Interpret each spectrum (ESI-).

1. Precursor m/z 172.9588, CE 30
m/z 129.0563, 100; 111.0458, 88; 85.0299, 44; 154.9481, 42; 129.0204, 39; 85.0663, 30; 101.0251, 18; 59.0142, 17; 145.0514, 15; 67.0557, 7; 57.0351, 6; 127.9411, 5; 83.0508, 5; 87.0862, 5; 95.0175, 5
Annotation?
Mass differences fit H2O to 154.9481. The spectrum may be mixed. Retention time: 2.1 min.

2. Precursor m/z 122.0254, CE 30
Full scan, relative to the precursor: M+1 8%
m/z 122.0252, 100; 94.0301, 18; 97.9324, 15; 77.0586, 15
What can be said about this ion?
Ion C6H4NO2-, likely [M-H]- of C6H5NO2; structure open. Retention time: 2.0 min.

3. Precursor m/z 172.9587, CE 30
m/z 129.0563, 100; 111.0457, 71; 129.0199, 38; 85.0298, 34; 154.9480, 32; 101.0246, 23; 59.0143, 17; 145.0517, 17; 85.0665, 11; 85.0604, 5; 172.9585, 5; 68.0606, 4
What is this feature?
Mass differences fit H2O to 154.9480. The spectrum may be mixed. Retention time: 2.0 min.

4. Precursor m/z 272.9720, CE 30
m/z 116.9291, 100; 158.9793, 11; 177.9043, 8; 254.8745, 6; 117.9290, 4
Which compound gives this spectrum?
Likely inorganic or metal-containing ion. (p = 0.80) The spectrum may be mixed. Retention time: 2.0 min.

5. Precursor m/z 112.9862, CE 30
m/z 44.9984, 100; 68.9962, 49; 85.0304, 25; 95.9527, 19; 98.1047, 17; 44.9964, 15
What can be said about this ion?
Ion formula C2F3O2-; adduct and structure open. This scan alone may not settle the call. Much of the strong signal is not assigned to this ion. Retention time: 2.0 min.

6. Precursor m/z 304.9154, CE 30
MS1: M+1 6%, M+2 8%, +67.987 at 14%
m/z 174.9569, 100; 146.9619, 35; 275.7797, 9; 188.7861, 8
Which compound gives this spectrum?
Likely inorganic or metal-containing ion. (p = 0.65). Retention time: 2.0 min.

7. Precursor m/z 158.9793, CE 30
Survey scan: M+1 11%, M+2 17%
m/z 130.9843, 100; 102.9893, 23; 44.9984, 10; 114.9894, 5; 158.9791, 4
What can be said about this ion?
Reads as magnesium adduct ion (MgC3H3O6-). (p = 0.86). Retention time: 2.0 min.

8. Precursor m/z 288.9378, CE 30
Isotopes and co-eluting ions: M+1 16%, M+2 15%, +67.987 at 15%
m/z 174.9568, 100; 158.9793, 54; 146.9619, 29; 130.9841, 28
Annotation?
Likely inorganic or metal-containing ion. (p = 0.80). Retention time: 2.0 min.

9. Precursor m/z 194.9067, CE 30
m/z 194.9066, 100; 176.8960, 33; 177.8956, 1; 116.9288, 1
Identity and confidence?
Likely inorganic or metal-containing ion. (p = 0.80). Retention time: 2.1 min.

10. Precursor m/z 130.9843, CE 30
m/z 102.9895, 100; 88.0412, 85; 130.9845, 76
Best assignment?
Reads as magnesium adduct ion (MgC2H3O5-). This scan alone may not settle the call. (p = 0.78) The spectrum may be mixed. Retention time: 2.1 min.

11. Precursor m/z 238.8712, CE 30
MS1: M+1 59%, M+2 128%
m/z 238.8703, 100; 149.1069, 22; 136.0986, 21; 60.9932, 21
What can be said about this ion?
Likely inorganic or metal-containing ion. This scan alone may not settle the call. (p = 0.78). Retention time: 2.0 min.

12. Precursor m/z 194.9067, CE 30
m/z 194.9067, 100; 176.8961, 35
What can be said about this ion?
Likely inorganic or metal-containing ion. (p = 0.80). Retention time: 2.0 min.

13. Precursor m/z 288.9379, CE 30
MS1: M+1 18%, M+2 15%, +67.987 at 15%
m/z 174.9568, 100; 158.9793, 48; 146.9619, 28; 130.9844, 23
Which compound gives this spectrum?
Likely inorganic or metal-containing ion. (p = 0.80). Retention time: 2.1 min.

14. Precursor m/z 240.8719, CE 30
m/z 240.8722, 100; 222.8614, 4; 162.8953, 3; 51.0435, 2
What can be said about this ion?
Likely inorganic or metal-containing ion. This scan alone may not settle the call. (p = 0.78). Retention time: 2.0 min.

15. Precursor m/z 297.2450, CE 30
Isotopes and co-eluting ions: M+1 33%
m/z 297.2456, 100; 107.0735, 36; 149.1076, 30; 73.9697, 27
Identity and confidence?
Best ion formula, uncertain: C18H33O3-. Retention time: 2.0 min.

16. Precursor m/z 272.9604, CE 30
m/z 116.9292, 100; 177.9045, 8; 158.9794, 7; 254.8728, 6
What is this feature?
Likely inorganic or metal-containing ion. (p = 0.80) The spectrum may be mixed. Retention time: 2.0 min.

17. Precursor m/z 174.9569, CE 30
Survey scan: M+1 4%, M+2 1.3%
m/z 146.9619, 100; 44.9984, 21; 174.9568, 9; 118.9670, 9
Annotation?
Likely inorganic or metal-containing ion. This scan alone may not settle the call. (p = 0.78). Retention time: 2.0 min.

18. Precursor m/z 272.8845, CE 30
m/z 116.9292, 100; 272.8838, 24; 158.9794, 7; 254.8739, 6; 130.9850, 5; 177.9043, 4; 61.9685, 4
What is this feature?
Likely inorganic or metal-containing ion. (p = 0.80). Retention time: 2.0 min.

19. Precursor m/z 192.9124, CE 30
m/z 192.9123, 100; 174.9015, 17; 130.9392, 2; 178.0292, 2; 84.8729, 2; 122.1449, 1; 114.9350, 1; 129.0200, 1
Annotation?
Likely inorganic or metal-containing ion. (p = 0.80). Retention time: 2.0 min.

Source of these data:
Acquired on: Thermo Orbitrap Exploris 120
Preparation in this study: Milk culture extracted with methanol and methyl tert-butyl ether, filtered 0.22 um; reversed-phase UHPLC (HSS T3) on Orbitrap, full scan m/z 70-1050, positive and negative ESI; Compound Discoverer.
This injection: method: negative ion mode; group: psychrophile; strain: isolate A40; material: sterilized milk culture; treatment: psychrophilic isolate inoculated, 6.5 C for 10 days
Project: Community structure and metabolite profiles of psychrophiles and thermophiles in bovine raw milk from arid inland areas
